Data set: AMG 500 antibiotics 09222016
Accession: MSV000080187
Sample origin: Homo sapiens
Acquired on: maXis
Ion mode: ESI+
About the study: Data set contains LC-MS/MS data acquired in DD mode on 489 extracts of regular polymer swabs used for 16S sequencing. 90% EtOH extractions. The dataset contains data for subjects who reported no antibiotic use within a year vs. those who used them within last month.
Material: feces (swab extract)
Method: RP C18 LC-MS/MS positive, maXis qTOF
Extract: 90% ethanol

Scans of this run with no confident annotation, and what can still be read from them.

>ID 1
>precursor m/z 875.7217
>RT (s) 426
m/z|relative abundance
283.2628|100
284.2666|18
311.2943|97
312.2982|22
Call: Tentatively CCCCCCCCCCCCCCCCCC(=O)OCCOCCOCCOCCOCCOCCOCCOCCOC(=O)CCCCCCCCCCCCCCC or a related isomer (C50H98O11, [M+H]+). Confidence 0.51.
Fragment ions: 311.2943 C20H39O2+; 283.2628 C18H35O2+
Structure candidates for C50H98O11 [M+H]+, most likely first: CCCCCCCCCCCCCCCCCC(=O)OCCOCCOCCOCCOCCOCCOCCOCCOC(=O)CCCCCCCCCCCCCCC (40%); none of these (60%)

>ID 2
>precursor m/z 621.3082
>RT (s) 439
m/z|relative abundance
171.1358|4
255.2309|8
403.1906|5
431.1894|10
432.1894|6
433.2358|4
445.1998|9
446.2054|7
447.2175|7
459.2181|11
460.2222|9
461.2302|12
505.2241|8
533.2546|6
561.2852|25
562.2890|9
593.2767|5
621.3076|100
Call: Ion formula probably C37H41N4O5+. Class: Tetrapyrroles and derivatives. Confidence 0.61.
Fragment ions: 621.3076 C37H41N4O5+ (precursor); 593.2767 C35H37N4O5+ (C2H4 lost); 561.2852 C35H37N4O3+ (C2H4O2 lost); 533.2546 C33H33N4O3+ (C4H8O2 lost); 460.2222 C27H30N3O4+; 446.2054 C26H28N3O4+; 432.1894 C25H26N3O4+; 431.1894 C30H25NO2+•
Structure candidates, most likely first: C=Cc1c(C)c2cc3nc(c4c5[nH]c(cc6nc(cc1[nH]2)C(C)=C6CC)c(C)c5C(=C)C4(O)C(=O)OC)C(CCC(=O)OCC)C3 as [M+H]+ (31%); C=Cc1c(C)c2cc3nc(c(CC(=O)OC)c4nc(cc5[nH]c(cc1[nH]2)c(C)c5CC)C(C)=C4C(=O)OC)C(CCC(=O)OC)C3C as [M+H-H2O]+ (4%); none of these (65%)

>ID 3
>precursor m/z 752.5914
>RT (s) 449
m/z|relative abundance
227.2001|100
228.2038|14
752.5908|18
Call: Tentatively CCCCCCCCCCCC(=O)OCCOCCOCCOCCOCCOCCOCCOCCOC(=O)CCCCCCCCCCC or a related isomer (C40H78O11, [M+NH4]+). Confidence 0.67.
Fragment ions: 752.5908 C40H82NO11+ (precursor); 227.2001 C14H27O2+
Structure candidates for C40H78O11 [M+NH4]+, most likely first: CCCCCCCCCCCC(=O)OCCOCCOCCOCCOCCOCCOCCOCCOC(=O)CCCCCCCCCCC (67%); none of these (33%)

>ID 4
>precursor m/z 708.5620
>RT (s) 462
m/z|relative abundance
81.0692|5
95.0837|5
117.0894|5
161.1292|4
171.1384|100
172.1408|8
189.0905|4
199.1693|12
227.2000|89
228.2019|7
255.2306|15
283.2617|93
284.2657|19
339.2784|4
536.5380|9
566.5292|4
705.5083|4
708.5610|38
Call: C38H78NO10+; most likely C38H74O10 as [M+NH4]+. No structure assigned. Confidence 0.81.
Fragment ions: 708.5610 C38H78NO10+ (precursor); 536.5380 C35H70NO2+; 283.2617 C18H35O2+; 255.2306 C16H31O2+; 227.2000 C14H27O2+; 199.1693 C12H23O2+; 189.0905 C12H13O2+; 171.1384 C10H19O2+; 81.0692 C6H9+
Structure candidates for C38H74O10 [M+NH4]+, most likely first: CCCCCCCCCCCC(=O)OCCOCCOCCOCCOCCOCCOCCOC(=O)CCCCCCCCCCC (30%); CCCCCCCCCCCCCCCC(=O)OCCOCCOCCOCCOCCOCCOCCOC(=O)CCCCCCC (27%); none of these (43%)

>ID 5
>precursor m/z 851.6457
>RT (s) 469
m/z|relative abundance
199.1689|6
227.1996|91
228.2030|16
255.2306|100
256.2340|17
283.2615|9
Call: Ion formula probably C46H91O13+. Another ion of the same compound would help confirm this. Confidence 0.86.
Fragment ions: 283.2615 C18H35O2+; 255.2306 C16H31O2+; 227.1996 C14H27O2+; 199.1689 C12H23O2+

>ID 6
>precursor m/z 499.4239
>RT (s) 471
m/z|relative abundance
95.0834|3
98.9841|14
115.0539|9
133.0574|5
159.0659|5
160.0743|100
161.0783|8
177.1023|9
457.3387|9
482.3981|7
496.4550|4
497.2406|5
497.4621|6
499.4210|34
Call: Candidate ion formulas, none certain: C27H55N4O4+ (46% of fragment height). Top candidate: [M+H]+ of C27H54N4O4. If C27H55N4O4+: assigned ions: 482.3981 C27H52N3O4+, 177.1023 C10H13N2O+, 115.0539 C9H7+. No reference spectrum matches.

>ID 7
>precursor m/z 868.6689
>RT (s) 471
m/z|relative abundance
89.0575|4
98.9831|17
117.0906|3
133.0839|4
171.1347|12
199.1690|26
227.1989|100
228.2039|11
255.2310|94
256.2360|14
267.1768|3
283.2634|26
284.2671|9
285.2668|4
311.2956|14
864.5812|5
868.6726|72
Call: C46H94NO13+; most likely C46H90O13 as [M+NH4]+. No structure assigned. Class: Glycerolipids. Confidence 0.88.
Fragment ions: 868.6726 C46H94NO13+ (precursor); 311.2956 C20H39O2+; 283.2634 C18H35O2+; 255.2310 C16H31O2+; 227.1989 C14H27O2+; 199.1690 C12H23O2+
Structure candidates for C46H90O13 [M+NH4]+, most likely first: CCCCCCCCCCCCCC(=O)OCCOCCOCCOCCOCCOCCOCCOCCOCCOCCOC(=O)CCCCCCCCCCC (in silico) (22%); none of these (78%)

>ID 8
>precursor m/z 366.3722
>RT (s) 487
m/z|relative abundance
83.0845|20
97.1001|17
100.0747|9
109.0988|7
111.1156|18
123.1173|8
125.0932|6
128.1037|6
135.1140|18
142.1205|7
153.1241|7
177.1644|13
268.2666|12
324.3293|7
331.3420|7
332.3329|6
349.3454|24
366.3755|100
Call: Probably FA 24:1 amide, C24H47NO, as [M+H]+.

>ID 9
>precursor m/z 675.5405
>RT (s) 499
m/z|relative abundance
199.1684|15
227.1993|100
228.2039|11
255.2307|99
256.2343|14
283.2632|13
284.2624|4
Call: Candidate ion formulas, none certain: C38H75O9+ (64% of fragment height); C37H76N2O6P+ (72% of fragment height). Top candidate: [M+H]+ of C38H74O9. If C38H75O9+: fragments: 283.2632 C18H35O2+, 255.2307 C16H31O2+, 227.1993 C14H27O2+, 199.1684 C12H23O2+. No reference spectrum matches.

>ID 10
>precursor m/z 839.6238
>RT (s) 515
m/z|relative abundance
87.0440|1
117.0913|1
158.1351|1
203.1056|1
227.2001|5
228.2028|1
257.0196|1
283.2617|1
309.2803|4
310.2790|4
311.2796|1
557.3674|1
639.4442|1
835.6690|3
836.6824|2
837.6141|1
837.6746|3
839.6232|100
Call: Formula: undetermined. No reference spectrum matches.

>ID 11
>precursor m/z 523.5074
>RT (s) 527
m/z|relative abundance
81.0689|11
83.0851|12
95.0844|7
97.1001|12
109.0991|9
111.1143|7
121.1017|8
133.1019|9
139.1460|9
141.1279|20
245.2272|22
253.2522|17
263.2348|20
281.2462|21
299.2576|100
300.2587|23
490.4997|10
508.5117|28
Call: C34H67O3+; most likely C34H66O3 as [M+H]+. No structure assigned. Confidence 0.81.
Fragment ions: 299.2576 C18H35O3+; 281.2462 C18H33O2+; 253.2522 C17H33O+; 245.2272 C18H29+; 141.1279 C9H17O+; 133.1019 C10H13+; 121.1017 C9H13+; 97.1001 C7H13+; 95.0844 C7H11+; 83.0851 C6H11+; 81.0689 C6H9+

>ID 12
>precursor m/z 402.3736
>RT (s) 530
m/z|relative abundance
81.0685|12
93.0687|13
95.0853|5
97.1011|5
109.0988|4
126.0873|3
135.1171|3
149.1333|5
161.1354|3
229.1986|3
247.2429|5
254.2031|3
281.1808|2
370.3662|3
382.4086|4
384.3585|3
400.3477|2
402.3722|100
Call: The ion is C27H48NO+.

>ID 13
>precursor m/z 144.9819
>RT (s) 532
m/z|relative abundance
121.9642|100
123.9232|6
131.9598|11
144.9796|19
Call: Ion formula probably C2H7ClO3P+. Some main peaks are unassigned, so the spectrum may be mixed.

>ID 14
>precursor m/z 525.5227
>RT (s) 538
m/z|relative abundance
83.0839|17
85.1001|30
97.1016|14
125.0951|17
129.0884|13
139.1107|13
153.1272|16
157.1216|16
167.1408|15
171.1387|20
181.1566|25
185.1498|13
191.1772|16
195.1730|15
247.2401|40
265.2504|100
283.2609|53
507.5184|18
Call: The ion is C34H69O3+. A better scan would help confirm this.

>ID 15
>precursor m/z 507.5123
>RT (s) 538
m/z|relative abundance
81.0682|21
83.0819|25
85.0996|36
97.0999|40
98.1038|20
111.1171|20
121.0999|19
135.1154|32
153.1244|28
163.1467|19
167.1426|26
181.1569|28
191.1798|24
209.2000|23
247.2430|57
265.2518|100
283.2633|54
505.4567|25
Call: Ion formula probably C34H67O2+. Another ion of the same compound would help confirm this.

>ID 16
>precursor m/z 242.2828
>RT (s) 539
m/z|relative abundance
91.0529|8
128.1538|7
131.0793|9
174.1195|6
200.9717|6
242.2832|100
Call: Ion formula probably C16H36N+. A better scan would help confirm this.

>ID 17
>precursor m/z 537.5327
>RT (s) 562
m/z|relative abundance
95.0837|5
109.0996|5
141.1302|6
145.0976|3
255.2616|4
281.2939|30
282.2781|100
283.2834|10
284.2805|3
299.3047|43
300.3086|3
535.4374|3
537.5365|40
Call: Tentatively N-[2-(hexadecanoylamino)ethyl]hexadecanamide, CCCCCCCCCCCCCCCC(=O)NCCNC(=O)CCCCCCCCCCCCCCC or a related isomer (C34H68N2O2, [M+H]+). Class: Fatty Acyls. Confidence 0.64.
Fragment ions: 537.5365 C34H69N2O2+ (precursor); 299.3047 C18H39N2O+; 282.2781 C18H36NO+; 281.2939 C18H37N2+
Structure candidates for C34H68N2O2 [M+H]+, most likely first: N-[2-(hexadecanoylamino)ethyl]hexadecanamide, CCCCCCCCCCCCCCCC(=O)NCCNC(=O)CCCCCCCCCCCCCCC (64%); none of these (36%)

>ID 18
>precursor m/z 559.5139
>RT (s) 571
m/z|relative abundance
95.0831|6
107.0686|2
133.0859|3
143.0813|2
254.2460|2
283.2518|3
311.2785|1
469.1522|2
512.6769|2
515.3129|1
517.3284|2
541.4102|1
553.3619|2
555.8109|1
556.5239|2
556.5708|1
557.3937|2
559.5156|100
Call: The ion is C34H68N2NaO2+. Another ion of the same compound would help confirm this.

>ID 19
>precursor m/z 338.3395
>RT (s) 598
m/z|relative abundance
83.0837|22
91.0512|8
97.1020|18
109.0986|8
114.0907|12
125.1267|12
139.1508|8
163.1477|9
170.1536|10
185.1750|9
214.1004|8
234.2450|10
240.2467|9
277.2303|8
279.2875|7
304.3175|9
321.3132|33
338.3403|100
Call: Ion formula probably C22H44NO+. A better scan would help confirm this.

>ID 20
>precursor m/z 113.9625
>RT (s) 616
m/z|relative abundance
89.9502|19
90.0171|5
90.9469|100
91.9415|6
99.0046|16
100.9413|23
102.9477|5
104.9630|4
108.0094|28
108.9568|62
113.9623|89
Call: Reads as iron adduct ion (FeC2H4NO+). A better scan would help confirm this. Confidence 0.87.

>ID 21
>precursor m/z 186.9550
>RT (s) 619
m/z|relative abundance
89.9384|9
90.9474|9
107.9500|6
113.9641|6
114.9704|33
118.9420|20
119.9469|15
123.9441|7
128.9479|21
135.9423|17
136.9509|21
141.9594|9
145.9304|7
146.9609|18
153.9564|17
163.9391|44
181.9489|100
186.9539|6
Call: Likely inorganic or metal-containing ion. Confidence 0.80.

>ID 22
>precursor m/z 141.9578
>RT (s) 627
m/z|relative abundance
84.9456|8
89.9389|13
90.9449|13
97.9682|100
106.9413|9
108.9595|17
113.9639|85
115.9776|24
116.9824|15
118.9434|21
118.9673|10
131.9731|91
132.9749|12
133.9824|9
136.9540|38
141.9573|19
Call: Likely inorganic or metal-containing ion. Confidence 0.80.

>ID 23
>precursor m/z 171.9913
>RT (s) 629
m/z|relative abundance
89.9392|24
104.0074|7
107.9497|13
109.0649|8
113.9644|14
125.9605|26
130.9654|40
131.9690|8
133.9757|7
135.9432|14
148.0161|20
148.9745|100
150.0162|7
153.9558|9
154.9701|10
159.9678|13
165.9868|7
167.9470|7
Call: Likely inorganic or metal-containing ion. A better scan would help confirm this. Confidence 0.69.

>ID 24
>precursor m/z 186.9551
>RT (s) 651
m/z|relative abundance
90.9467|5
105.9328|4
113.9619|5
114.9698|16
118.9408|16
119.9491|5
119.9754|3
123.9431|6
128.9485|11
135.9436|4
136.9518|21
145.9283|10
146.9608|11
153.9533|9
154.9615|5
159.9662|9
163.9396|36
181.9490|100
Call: Likely inorganic or metal-containing ion. Confidence 0.80.

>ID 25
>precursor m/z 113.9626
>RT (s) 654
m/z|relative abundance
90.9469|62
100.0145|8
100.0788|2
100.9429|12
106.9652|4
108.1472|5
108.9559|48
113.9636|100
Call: Reads as iron adduct ion (FeC2H4NO+). A better scan would help confirm this. Confidence 0.85.
